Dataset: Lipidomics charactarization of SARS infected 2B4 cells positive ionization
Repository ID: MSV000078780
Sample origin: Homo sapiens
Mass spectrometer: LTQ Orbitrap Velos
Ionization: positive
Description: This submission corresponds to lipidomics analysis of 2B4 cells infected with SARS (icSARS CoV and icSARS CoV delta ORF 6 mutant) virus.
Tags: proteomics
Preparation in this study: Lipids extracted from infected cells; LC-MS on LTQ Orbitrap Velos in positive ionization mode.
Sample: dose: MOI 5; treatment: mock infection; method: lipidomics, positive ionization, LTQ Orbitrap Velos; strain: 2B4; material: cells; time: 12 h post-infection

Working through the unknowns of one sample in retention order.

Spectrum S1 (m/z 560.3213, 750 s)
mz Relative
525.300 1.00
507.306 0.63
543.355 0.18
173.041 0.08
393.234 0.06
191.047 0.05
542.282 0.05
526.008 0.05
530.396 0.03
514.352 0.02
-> Best ion formula, uncertain: C31H46NO8+. A better scan would help confirm this. Some main peaks are unassigned, so the spectrum may be mixed.

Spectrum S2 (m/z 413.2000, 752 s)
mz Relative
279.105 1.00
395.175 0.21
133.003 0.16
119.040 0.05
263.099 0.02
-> Formula candidates: C22H29N4O2S+ 0.11. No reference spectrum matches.

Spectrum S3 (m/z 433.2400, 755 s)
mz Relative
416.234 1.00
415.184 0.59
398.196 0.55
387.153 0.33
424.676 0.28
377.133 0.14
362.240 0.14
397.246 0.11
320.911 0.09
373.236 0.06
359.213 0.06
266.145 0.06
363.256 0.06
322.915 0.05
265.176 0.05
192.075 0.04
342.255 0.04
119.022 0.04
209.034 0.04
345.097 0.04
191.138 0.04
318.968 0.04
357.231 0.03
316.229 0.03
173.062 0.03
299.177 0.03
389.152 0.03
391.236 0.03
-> Best ion formula, uncertain: C24H34NO6+. What was isolated is the M+1 isotope of that ion.

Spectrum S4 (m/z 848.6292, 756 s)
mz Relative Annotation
117.091 1.00 C6H13O2+
115.075 0.32 C6H11O2+
175.133 0.30 C9H19O3+
105.070 0.12 C8H9+
99.080 0.10 C6H11O+
157.122 0.08 C9H17O2+
133.086 0.07 C6H13O3+
233.175 0.07 C12H25O4+
225.128 0.06 C16H17O+
97.065 0.06 C6H9O+
147.081 0.05 C10H11O+
101.096 0.04
159.138 0.03
121.065 0.02
-> [M+NH4]+ of C42H86O15, probably CC(O)COC(C)COC(C)COC(C)COC(C)COC(C)COC(C)COC(C)COC(C)COC(C)COC(C)COC(C)COC(C)COC(C)CO. Likely class: Organooxygen compounds. Estimated probability 0.73.
Chance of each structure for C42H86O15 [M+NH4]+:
- CC(O)COC(C)COC(C)COC(C)COC(C)COC(C)COC(C)COC(C)COC(C)COC(C)COC(C)COC(C)COC(C)COC(C)CO (73%)
- OCCCOCCCOCCCOCCCOCCCOCCCOCCCOCCCOCCCOCCCOCCCOCCCOCCCOCCCO (5%)
- not listed (22%)

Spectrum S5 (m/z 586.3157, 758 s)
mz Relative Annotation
135.080 1.00 C9H11O+
191.107 0.37 C12H15O2+
569.289 0.28 C36H41O6+
325.180 0.28 C21H25O3+
285.148 0.25 C18H21O3+
419.221 0.12 C27H31O4+
173.096 0.09 C12H13O+
475.248 0.08 C30H35O5+
133.065 0.03
107.049 0.03
-> Tentatively CC(C)(c1ccc(O)cc1)c1ccc(OCC(O)COc2ccc(C(C)(C)c3ccc(OCC4CO4)cc3)cc2)cc1 or a related isomer (C36H40O6, [M+NH4]+). Likely class: Benzene and substituted derivatives. Estimated probability 0.50.
Chance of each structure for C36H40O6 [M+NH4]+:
- CC(C)(c1ccc(O)cc1)c1ccc(OCC(O)COc2ccc(C(C)(C)c3ccc(OCC4CO4)cc3)cc2)cc1 (22%)
- CC1(C)c2ccc(cc2)OCC(O)COc2ccc(cc2)C(C)(C)c2ccc(cc2)OCC(O)COc2ccc1cc2 (22%)
- not listed (56%)

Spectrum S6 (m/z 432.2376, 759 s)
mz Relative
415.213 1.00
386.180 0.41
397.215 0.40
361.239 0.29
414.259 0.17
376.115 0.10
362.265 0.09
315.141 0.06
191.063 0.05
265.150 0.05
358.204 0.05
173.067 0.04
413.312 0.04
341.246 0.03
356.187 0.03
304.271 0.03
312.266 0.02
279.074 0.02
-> Best ion formula, uncertain: C24H34NO6+. A better scan would help confirm this.

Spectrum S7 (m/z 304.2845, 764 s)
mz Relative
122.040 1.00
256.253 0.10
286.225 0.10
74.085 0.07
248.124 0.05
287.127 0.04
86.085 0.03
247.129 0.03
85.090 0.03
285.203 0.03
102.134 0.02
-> Best ion formula, uncertain: C17H38NO3+. A better scan would help confirm this. Some main peaks are unassigned, so the spectrum may be mixed.

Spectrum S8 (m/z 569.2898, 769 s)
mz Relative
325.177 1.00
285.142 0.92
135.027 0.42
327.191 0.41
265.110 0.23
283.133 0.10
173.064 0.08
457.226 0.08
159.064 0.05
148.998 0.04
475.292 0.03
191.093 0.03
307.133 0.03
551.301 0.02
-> Best ion formula, uncertain: C36H41O6+. A better scan would help confirm this. Some main peaks are unassigned, so the spectrum may be mixed.

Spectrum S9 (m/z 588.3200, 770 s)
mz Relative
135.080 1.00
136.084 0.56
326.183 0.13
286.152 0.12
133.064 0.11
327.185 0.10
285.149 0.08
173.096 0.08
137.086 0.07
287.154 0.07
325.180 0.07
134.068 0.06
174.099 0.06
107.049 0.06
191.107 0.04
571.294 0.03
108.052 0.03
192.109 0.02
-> Low-mass fragments fit 135.080 C9H11O+, 107.049 C7H7O+. No formula scored well. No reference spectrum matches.

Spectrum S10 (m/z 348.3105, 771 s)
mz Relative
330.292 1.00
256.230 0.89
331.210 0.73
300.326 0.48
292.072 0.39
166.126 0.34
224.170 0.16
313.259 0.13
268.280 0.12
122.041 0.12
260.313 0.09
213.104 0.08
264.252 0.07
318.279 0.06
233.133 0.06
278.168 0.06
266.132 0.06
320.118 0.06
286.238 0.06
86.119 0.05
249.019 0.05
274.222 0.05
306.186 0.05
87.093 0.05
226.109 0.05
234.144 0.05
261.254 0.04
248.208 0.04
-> Ion formula C19H42NO4+; adduct and structure open. A better scan would help confirm this. Some main peaks are unassigned, so the spectrum may be mixed.

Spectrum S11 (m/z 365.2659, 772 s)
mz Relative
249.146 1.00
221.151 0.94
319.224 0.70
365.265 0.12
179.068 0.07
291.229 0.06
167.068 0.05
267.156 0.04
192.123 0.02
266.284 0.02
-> Mass differences fit C2H6O to 319.224. Formula candidates: C20H38NaO4+ 0.20; C20H36F3O2+ 0.13. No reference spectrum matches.

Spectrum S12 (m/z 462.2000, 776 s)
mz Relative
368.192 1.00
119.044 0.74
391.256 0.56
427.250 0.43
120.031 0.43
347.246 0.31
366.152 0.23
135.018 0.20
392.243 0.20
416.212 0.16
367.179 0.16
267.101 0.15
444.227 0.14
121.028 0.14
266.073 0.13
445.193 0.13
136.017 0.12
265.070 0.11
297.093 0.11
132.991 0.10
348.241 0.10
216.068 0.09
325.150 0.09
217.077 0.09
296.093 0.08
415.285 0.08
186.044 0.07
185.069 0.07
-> Best ion formula, uncertain: C26H28N3O5+. A better scan would help confirm this.

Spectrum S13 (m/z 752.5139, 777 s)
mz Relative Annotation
133.086 1.00 C6H13O3+
277.216 0.79 C18H29O2+
233.190 0.50 C16H25O+
177.112 0.23 C8H17O4+
165.091 0.20 C10H13O2+
121.065 0.17 C8H9O+
147.081 0.16 C10H11O+
131.070 0.09 C6H11O3+
278.221 0.08
259.205 0.08 C18H27O+
191.108 0.06
175.097 0.05 C8H15O4+
321.245 0.05
209.118 0.05 C12H17O3+
211.133 0.05 C12H19O3+
167.106 0.04
149.096 0.04 C10H13O+
115.964 0.03
113.905 0.03
283.754 0.03
117.129 0.03
564.615 0.03
222.204 0.03
-> Tentatively CC(C)(C)CC(C)(C)c1ccc(OCCOCCOCCOCCOCCOCCOCCOCCOCCOCCOCCOCCO)cc1 or a related isomer (C38H70O13, [M+NH4]+). Estimated probability 0.51.
Chance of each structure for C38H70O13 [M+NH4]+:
- CC(C)(C)CC(C)(C)c1ccc(OCCOCCOCCOCCOCCOCCOCCOCCOCCOCCOCCOCCO)cc1 (42%)
- CCCCCCCCc1ccc(OCCOCCOCCOCCOCCOCCOCCOCCOCCOCCOCCOCCO)cc1 (17%)
- not listed (41%)

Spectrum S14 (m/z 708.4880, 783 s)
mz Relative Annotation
133.086 1.00 C6H13O3+
277.217 0.76 C18H29O2+
233.190 0.46 C16H25O+
177.113 0.19 C8H17O4+
121.065 0.18 C8H9O+
165.092 0.15 C10H13O2+
147.080 0.12 C10H11O+
168.138 0.08 C10H18NO+
131.071 0.07
644.950 0.07
253.009 0.07
191.104 0.07
183.904 0.07
184.077 0.07
402.200 0.06
226.770 0.06
96.926 0.05
-> Likely formula C36H66O12 ([M+NH4]+, ion C36H70NO12+). Estimated probability 0.87.
Chance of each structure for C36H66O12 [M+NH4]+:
- Octoxynol-11, CC(C)(C)CC(C)(C)c1ccc(OCCOCCOCCOCCOCCOCCOCCOCCOCCOCCOCCO)cc1 (44%)
- CCCCCCCCc1ccc(OCCOCCOCCOCCOCCOCCOCCOCCOCCOCCOCCO)cc1 (20%)
- not listed (36%)

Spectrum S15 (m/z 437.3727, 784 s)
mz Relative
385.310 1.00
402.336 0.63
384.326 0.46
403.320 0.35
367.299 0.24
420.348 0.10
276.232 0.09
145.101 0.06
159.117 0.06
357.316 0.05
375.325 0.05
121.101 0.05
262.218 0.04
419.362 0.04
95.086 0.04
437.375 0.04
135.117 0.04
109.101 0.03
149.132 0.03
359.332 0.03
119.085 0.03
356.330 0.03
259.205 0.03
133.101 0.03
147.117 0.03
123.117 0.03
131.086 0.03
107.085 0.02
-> Best ion formula, uncertain: C26H49N2O3+. A better scan would help confirm this.

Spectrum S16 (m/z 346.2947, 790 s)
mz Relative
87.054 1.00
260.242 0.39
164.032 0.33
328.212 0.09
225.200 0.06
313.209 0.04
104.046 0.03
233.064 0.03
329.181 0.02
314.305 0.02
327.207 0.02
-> Ion formula C19H40NO4+; adduct and structure open. A better scan would help confirm this.

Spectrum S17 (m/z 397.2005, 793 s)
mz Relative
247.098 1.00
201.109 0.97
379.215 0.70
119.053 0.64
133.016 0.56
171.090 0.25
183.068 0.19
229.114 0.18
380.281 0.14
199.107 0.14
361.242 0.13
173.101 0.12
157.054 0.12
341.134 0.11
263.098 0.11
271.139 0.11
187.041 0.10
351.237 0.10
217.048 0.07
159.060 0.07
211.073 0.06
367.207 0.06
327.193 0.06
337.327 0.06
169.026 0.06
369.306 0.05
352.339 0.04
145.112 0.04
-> Best ion formula, uncertain: C24H29O5+. A better scan would help confirm this. Some main peaks are unassigned, so the spectrum may be mixed.

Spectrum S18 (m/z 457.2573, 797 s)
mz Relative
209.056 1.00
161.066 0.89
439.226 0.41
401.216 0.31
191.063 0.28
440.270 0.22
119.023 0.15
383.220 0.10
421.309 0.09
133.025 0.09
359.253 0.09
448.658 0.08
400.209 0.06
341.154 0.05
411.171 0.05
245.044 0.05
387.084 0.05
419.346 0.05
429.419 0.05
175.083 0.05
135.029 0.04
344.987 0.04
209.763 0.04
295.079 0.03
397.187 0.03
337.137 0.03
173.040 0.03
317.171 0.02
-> Best ion formula, uncertain: C27H37O6+. A better scan would help confirm this. Some main peaks are unassigned, so the spectrum may be mixed.

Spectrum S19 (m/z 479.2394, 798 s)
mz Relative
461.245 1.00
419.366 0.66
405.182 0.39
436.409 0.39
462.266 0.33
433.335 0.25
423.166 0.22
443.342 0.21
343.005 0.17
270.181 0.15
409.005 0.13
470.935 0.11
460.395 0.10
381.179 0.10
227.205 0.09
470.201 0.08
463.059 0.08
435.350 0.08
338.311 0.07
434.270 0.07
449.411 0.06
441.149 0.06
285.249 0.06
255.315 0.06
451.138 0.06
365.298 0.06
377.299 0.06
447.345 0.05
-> Best ion formula, uncertain: C27H36NaO6+. Some main peaks are unassigned, so the spectrum may be mixed.
